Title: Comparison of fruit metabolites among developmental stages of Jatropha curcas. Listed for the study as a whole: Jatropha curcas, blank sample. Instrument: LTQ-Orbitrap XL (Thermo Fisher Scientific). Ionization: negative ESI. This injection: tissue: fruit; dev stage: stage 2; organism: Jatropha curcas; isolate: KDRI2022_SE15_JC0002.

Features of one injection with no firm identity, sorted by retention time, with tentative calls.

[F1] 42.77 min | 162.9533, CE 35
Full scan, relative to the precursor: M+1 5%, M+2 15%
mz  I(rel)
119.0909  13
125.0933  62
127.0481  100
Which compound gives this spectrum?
Tentative composition C6H3Cl2O-. The selected precursor is its M+2 isotope peak.

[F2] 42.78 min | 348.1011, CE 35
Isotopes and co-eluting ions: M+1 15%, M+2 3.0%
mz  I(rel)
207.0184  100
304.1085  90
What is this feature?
Tentative composition C16H18N3O4S-. A better scan would help confirm this. Some main peaks are unassigned, so the spectrum may be mixed.

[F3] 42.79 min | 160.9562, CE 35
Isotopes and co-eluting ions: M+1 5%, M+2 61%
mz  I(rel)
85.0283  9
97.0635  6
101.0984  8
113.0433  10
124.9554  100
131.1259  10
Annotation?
Tentative composition C6H3Cl2O-. A better scan would help confirm this.
